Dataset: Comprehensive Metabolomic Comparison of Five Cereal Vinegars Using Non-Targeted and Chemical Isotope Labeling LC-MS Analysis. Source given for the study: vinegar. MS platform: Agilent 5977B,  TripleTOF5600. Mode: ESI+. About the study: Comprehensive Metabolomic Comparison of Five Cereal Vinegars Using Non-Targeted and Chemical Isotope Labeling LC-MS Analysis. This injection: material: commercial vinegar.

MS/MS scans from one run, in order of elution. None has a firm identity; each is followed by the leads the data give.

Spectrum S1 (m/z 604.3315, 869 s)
70.067 8
86.097 4 C5H12N+
183.139 2 C11H19O2+
183.147 7
211.137 2 C15H17N+•
211.142 4 C9H17N5O+•
217.137 9
227.170 3
245.117 2 C15H17O3+
245.132 13 C19H17+
324.238 11 C15H34NO6+
330.214 5 C14H28N5O4+
358.208 9 C15H28N5O5+
358.220 3 C13H32N3O8+
443.303 4
457.285 9
471.306 4 C24H43N2O7+ (C6H3N3O lost)
604.338 100 C30H46N5O8+ precursor
Result: [M+H]+ of C30H45N5O8; a weak lead is CC(C)CC(N)C(=O)N1CCCC1C(=O)NC(CC(=O)O)C(=O)NC(CC(C)C)C(=O)NC(Cc1ccccc1)C(=O)O or something close to it.
Candidates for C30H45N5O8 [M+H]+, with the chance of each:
CC(C)CC(N)C(=O)N1CCCC1C(=O)NC(CC(=O)O)C(=O)NC(CC(C)C)C(=O)NC(Cc1ccccc1)C(=O)O: 0.14
CCC(C)C(NC(=O)C(Cc1ccccc1)NC(=O)C1CCCN1C(=O)C(N)CC(C)C)C(=O)NC(CC(=O)O)C(=O)O (in silico): 0.07
CC(C)CC(NC(=O)C(Cc1ccccc1)NC(=O)C1CCCN1C(=O)C(N)C(C)C)C(=O)NC(CCC(=O)O)C(=O)O: 0.05
CCC(C)C(NC(=O)C(CC(C)C)NC(=O)C1CCCN1C(=O)C(N)Cc1ccccc1)C(=O)NC(CC(=O)O)C(=O)O (in silico): 0.04
other: 0.70

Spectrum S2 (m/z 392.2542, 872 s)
57.072 3
69.070 3
86.096 81 C5H12N+
120.075 12
121.028 3
122.034 3
149.023 100 C8H5O3+
150.027 37
166.093 7
199.180 93
227.173 33
279.154 2
279.174 14 C20H23O+ (CH11N3O3 lost)
Result: [M+H]+ of C21H33N3O4; a weak lead is Leu-Leu-Phe, CC(C)CC(N)C(=O)NC(CC(C)C)C(=O)NC(Cc1ccccc1)C(=O)O or something close to it. Likely class: Polypeptides. This scan alone may not settle the call.
Candidates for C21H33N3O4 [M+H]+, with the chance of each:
Leu-Leu-Phe, CC(C)CC(N)C(=O)NC(CC(C)C)C(=O)NC(Cc1ccccc1)C(=O)O: 0.19
Ile-Leu-Phe, CCC(C)C(N)C(=O)NC(CC(C)C)C(=O)NC(Cc1ccccc1)C(=O)O: 0.05
Leu-Ile-Phe, CCC(C)C(NC(=O)C(N)CC(C)C)C(=O)NC(Cc1ccccc1)C(=O)O: 0.04
Ile-Ile-Phe, CCC(C)C(N)C(=O)NC(C(=O)NC(Cc1ccccc1)C(=O)O)C(C)CC: 0.03
other: 0.69

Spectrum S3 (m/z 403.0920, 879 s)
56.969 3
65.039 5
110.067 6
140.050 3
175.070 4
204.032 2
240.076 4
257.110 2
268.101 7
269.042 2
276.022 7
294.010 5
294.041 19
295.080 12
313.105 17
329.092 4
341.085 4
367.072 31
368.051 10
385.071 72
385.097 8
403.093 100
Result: Mass differences fit 2 H2O to 367.072. Small ions: 65.039 C5H5+.

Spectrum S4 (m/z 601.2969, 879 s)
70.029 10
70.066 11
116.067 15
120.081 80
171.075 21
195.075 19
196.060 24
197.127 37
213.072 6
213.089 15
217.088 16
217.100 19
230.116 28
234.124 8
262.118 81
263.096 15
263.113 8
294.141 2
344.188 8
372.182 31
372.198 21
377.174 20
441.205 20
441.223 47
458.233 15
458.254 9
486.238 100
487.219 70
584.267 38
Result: Small ions: 120.081 C8H10N+, 70.066 C4H8N+, 70.029 C3H4NO+. Possible markers: 120.081 (phenylalanine immonium).

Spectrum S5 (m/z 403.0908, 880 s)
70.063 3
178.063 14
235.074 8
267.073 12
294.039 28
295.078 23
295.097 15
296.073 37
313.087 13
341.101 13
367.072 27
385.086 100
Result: Mass differences fit 2 H2O to 367.072. Tentative formulas, best first: C12H24N2O9PS+, score 0.11.

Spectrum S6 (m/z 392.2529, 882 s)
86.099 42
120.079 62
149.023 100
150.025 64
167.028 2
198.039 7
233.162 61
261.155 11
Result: Ion formula C21H34N3O4+; adduct and structure open. This scan alone may not settle the call.

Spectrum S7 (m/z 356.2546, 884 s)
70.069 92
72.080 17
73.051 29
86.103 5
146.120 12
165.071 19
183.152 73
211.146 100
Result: Ion formula C18H34N3O4+; adduct and structure open. This scan alone may not settle the call.

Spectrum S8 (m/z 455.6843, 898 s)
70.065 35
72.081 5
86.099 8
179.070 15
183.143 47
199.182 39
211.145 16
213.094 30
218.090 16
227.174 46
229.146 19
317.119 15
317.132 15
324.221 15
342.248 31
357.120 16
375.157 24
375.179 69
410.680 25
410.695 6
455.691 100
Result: Small ions: 72.081 C4H10N+, 70.065 C4H8N+. Possible markers: 70.065 (proline immonium).
